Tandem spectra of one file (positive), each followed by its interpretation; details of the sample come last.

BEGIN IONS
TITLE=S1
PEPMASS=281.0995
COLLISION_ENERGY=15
120.0658 23 C4H10NO3+ (loss of C6H3N5O)
136.0620 96 C5H6N5+ (loss of C5H7NO4)
162.0413 94 C6H4N5O+ (loss of C4H9NO3)
281.0997 100 C10H13N6O4+ precursor
END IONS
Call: [M+H]+ of C10H12N6O4; best candidate, uncertain: 3-hydroxy-2-(7H-purin-6-ylcarbamoylamino)butanoic acid, CC(O)C(NC(=O)Nc1ncnc2nc[nH]c12)C(=O)O. Estimated probability 0.66.
Ranked candidates for C10H12N6O4 [M+H]+: 0.66 3-hydroxy-2-(7H-purin-6-ylcarbamoylamino)butanoic acid, CC(O)C(NC(=O)Nc1ncnc2nc[nH]c12)C(=O)O; 0.34 not listed

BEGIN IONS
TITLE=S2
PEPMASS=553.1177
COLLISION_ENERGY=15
377.0845 100 C16H18NaO9+ (loss of C6H8O6)
553.1161 35 C22H26NaO15+ precursor
END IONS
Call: Best ion formula, uncertain: C22H26NaO15+. A better scan would help confirm this. Estimated probability 0.77.

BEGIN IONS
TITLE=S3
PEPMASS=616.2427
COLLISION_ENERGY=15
122.0272 100 C3H8NO2S+
255.1746 28 C18H23O+
301.1803 56 C19H25O3+
319.1902 7 C19H27O4+
422.1993 18 C22H32NO5S+ (loss of C6H10O7)
434.2348 7
440.2095 25
509.1805 7
610.4957 7
616.2421 82 C28H42NO12S+ precursor
END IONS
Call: C28H42NO12S+; most likely C28H41NO12S as [M+H]+. No structure assigned. A better scan would help confirm this. Estimated probability 0.86.

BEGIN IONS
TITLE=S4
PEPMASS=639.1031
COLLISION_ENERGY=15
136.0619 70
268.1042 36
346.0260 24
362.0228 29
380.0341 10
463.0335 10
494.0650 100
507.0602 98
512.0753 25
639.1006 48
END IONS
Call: Precursor loses C5H8O4 to 507.0602. By mass alone: 136.0619 C5H6N5+.

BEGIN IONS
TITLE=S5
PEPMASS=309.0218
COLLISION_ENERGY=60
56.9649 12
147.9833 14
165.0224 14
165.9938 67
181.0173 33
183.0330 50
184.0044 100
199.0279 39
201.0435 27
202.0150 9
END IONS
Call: Likely metal adduct ion. Estimated probability 0.66.

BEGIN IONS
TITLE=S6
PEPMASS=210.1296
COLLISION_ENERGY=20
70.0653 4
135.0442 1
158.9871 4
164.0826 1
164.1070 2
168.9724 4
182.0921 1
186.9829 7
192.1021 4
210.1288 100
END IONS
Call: By mass alone: 70.0653 C4H8N+.

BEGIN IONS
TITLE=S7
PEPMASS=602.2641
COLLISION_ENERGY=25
122.0275 98 C3H8NO2S+
237.1640 10 C18H21+
255.1750 100 C18H23O+
257.0704 12
283.1699 42 C19H23O2+
301.1807 52 C19H25O3+
422.2005 11 C22H32NO5S+ (loss of C6H12O6)
427.0744 48
440.2099 10 C22H34NO6S+ (loss of C6H10O5)
602.2639 33 C28H44NO11S+ precursor
END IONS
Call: Best ion formula, uncertain: C28H44NO11S+. Estimated probability 0.76.

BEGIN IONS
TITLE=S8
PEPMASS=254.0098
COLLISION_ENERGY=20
114.0665 6
174.0529 100 C8H9NNaO2+ (loss of SO3)
208.0432 4
208.0974 5
236.0918 6
END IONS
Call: [M+Na]+ of C8H9NO5S, probably Paracetamol sulfate, CC(=O)Nc1ccc(OS(=O)(=O)O)cc1. Estimated probability 0.76.
Ranked candidates for C8H9NO5S [M+Na]+: 0.76 Paracetamol sulfate, CC(=O)Nc1ccc(OS(=O)(=O)O)cc1; 0.04 Captan SO3, O=C1N=C(OS(=O)(=O)O)C2CC=CCC12; 0.20 not listed

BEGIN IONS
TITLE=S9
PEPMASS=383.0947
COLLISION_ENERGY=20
129.0911 4 C7H13O2+
144.0443 10
152.0706 4
199.0212 11 C6H8NaO6+ (loss of C9H12O4)
207.0637 100 C9H12NaO4+ (loss of C6H8O6)
207.0996 21 C10H16NaO3+ (loss of C5H4O7)
341.0924 12
383.0984 33 C15H20NaO10+ precursor
END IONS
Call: C15H20NaO10+; most likely C15H20O10 as [M+Na]+. No structure assigned. Likely class: Organooxygen compounds. Another ion of the same compound would help confirm this. Estimated probability 0.90.

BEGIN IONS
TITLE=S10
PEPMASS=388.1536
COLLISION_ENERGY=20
114.0658 1 C4H8N3O+
176.0817 12 C9H10N3O+
177.0850 1
388.1536 100 C19H23ClN5O2+ precursor
END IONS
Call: C19H23ClN5O2+; most likely C19H22ClN5O2 as [M+H]+. No structure assigned. Estimated probability 0.72.
Ranked candidates for C19H22ClN5O2 [M+H]+: 0.26 4'-hydroxytrazodone, O=c1n(CCCN2CCN(c3ccc(O)c(Cl)c3)CC2)nc2ccccn12; 0.03 O=c1n(CCCN2CCN(c3ccc(Cl)cc3O)CC2)nc2ccccn12 (in silico); 0.03 O=c1n(CCCN2CCN(c3ccc(Cl)c(O)c3)CC2)nc2ccccn12 (in silico); 0.68 not listed

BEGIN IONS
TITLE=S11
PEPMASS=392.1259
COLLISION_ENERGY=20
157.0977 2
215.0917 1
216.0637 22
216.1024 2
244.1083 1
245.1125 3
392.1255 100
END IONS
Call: Candidate ion formulas, none certain: C16H21F3N3O3S+ 0.51. The first would be C16H20F3N3O3S as [M+H]+. Under C16H21F3N3O3S+: peaks explained: 244.1083 C13H14N3O2+, 216.0637 C10H9F3NO+, 215.0917 C8H17F2O2S+, 157.0977 C7H13N2O2+.

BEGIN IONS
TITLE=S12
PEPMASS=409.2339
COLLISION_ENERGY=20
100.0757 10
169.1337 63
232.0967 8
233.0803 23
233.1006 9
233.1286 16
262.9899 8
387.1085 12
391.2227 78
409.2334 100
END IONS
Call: Precursor loses H2O to 391.2227. Candidate ion formulas, none certain: C21H33N2O6+ 0.90. The first would be C21H32N2O6 as [M+H]+. Under C21H33N2O6+: fragments: 391.2227 C21H31N2O5+, 233.1286 C13H17N2O2+, 233.0803 C13H13O4+, 232.0967 C13H14NO3+, 169.1337 C9H17N2O+, 100.0757 C5H10NO+.

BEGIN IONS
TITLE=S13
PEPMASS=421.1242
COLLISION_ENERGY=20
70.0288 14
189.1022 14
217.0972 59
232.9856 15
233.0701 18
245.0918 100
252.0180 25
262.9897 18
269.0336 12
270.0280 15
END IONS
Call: Precursor loses C6H8O6 to 245.0918. By mass alone: 70.0288 C3H4NO+.

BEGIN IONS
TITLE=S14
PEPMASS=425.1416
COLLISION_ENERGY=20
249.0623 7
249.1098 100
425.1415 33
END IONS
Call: Precursor loses C6H8O6 to 249.1098. Candidate ion formulas, none certain: C16H29N2O7S2+ 0.33.

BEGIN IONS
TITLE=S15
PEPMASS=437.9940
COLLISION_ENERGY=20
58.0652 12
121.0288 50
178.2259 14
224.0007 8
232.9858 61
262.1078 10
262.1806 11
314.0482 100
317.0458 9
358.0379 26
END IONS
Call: Precursor loses SO3 to 358.0379. By mass alone: 58.0652 C3H8N+.

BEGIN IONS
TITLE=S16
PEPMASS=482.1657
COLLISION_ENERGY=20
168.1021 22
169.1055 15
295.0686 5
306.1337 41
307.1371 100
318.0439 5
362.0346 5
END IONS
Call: Precursor loses C6H8O6 to 306.1337. By mass alone: 168.1021 C9H14NO2+.

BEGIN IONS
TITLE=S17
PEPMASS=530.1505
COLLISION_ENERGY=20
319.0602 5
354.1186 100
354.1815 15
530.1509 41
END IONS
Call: Precursor loses C6H8O6 to 354.1186.

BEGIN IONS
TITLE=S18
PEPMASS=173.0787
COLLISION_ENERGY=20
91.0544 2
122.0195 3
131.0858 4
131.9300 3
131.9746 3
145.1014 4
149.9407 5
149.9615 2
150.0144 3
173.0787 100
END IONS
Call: Best ion formula, uncertain: C6H14NaO4+. The call may need more than this one scan.

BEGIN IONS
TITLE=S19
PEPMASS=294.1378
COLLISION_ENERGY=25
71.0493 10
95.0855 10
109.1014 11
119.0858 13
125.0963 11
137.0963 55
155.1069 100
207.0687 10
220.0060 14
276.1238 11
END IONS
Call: By mass alone: 155.1069 C9H15O2+, 137.0963 C9H13O+, 125.0963 C8H13O+, 119.0858 C9H11+, 109.1014 C8H13+, 95.0855 C7H11+, 71.0493 C4H7O+. Candidate ion formulas, none certain: C12H24NO5S+ 0.16.

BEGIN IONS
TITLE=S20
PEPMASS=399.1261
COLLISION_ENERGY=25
199.0212 14 C6H8NaO6+
205.0857 6 C12H13O3+ (loss of C4H11NaO7)
223.0599 7 C11H11O5+ (loss of C5H13NaO5)
223.0941 100 C10H16NaO4+ (loss of C6H8O6)
252.0591 13
399.1264 30 C16H24NaO10+ precursor
END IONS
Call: Best ion formula, uncertain: C16H24NaO10+. Estimated probability 0.78.

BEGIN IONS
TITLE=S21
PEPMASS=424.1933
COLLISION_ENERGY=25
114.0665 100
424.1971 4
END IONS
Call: By mass alone: 114.0665 C4H8N3O+. Candidate ion formulas, none certain: C16H30N3O10+ 0.22.

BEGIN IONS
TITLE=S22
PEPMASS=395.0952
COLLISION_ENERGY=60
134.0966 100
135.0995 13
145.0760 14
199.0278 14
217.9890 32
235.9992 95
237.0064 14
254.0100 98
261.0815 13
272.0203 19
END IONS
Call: Ion formula C16H20NaO10+; adduct and structure open. A better scan would help confirm this. Some main peaks are unassigned, so the spectrum may be mixed.

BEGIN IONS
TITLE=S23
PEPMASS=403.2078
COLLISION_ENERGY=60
56.9649 4
84.0810 12 C5H10N+
165.9938 6
181.0172 7
183.0328 6
184.0044 9
194.1413 10
199.0279 7
209.1649 100 C12H21N2O+ (loss of C6H10O7)
235.9993 13
END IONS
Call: Best ion formula, uncertain: C18H31N2O8+. Estimated probability 0.57.

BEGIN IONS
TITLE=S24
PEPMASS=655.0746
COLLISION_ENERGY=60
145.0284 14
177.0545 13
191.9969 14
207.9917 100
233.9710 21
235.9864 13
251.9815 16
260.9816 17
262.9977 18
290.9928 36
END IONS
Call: No annotation.

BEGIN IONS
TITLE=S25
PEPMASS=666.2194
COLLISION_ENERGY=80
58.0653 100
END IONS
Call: By mass alone: 58.0653 C3H8N+. Candidate ion formulas, none certain: C34H36NO13+ 0.31.

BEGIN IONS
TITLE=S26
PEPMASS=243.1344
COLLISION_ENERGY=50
56.9649 16
69.0700 16 C5H9+ (loss of C6H10N2O4)
83.0604 10 C4H7N2+ (loss of C7H12O4)
84.0446 100 C4H6NO+ (loss of C7H13NO3)
84.0807 7 C5H10N+ (loss of C6H9NO4)
86.0964 8 C5H12N+ (loss of C6H7NO4)
91.0542 9 C7H7+ (loss of C4H12N2O4)
117.0851 8
117.9797 10
130.0500 26 C5H8NO3+ (loss of C6H11NO)
END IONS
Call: Best ion formula, uncertain: C11H19N2O4+. Likely class: Carboxylic acids and derivatives. Estimated probability 0.57.

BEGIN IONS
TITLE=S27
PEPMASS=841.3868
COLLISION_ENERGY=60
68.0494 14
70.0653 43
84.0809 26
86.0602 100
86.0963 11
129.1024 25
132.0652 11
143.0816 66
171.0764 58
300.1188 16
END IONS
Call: By mass alone: 171.0764 C7H11N2O3+, 143.0816 C6H11N2O2+, 129.1024 C6H13N2O+, 86.0963 C5H12N+, 86.0602 C4H8NO+, 84.0809 C5H10N+, 70.0653 C4H8N+, 68.0494 C4H6N+.

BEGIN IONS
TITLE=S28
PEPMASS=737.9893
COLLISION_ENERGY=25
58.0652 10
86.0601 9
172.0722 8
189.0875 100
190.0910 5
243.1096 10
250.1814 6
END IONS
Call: By mass alone: 172.0722 C6H10N3O3+, 86.0601 C4H8NO+, 58.0652 C3H8N+.

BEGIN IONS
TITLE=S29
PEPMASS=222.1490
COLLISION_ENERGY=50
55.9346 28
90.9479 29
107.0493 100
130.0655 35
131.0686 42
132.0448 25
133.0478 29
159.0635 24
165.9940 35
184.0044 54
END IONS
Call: Ion formula C13H20NO2+; adduct and structure open. Some main peaks are unassigned, so the spectrum may be mixed.

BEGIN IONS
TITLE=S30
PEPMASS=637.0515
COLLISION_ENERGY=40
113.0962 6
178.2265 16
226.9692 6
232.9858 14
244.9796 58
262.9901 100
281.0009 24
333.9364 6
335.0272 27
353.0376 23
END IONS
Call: By mass alone: 113.0962 C7H13O+.

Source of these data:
Species named by the depositors: Homo sapiens
Title: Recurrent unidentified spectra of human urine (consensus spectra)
